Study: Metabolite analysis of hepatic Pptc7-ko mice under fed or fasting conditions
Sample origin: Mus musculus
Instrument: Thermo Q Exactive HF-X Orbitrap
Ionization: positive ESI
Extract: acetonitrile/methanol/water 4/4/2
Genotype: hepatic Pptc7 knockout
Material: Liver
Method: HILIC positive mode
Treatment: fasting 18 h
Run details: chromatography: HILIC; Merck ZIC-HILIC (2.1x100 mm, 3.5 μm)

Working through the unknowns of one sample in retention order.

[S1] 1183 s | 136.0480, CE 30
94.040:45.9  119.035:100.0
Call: The ion is C4H7N3NaO+. Another ion of the same compound would help confirm this. The spectrum may be mixed.

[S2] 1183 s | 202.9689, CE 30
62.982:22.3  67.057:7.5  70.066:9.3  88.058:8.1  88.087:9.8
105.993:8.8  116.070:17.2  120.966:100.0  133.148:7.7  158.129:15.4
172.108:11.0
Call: Likely salt cluster ion: C2H6O6PNa2+.

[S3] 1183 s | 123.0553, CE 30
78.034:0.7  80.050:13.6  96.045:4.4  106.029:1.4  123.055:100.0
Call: [M+H]+ of C6H6N2O; best candidate, uncertain: Nicotinamide, NC(=O)c1cccnc1. Class: Pyridines and derivatives.
Assigned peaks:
  78.034 = C5H4N+
  80.050 = C5H6N+
  96.045 = C5H6NO+
  106.029 = C6H4NO+
  123.055 = C6H7N2O+ (precursor)
Candidates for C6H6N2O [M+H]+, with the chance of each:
  Nicotinamide, NC(=O)c1cccnc1 (0.65)
  not listed (0.35)

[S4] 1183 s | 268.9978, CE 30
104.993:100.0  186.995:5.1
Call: Likely salt cluster ion: C6H9O6Na4+.

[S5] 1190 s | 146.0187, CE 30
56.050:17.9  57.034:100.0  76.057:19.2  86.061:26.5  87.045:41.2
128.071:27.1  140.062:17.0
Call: No formula scored well. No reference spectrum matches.

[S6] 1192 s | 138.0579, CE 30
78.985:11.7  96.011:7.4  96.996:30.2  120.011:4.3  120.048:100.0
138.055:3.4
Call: Precursor loses H2O to 120.048, C3H9N to 78.985. No formula scored well. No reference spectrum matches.

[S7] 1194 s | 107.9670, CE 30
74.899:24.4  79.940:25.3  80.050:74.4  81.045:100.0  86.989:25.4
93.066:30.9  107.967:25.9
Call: No formula scored well. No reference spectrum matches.

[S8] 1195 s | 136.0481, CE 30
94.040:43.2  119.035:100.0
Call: The ion is C4H7N3NaO+. Another ion of the same compound would help confirm this. The spectrum may be mixed.
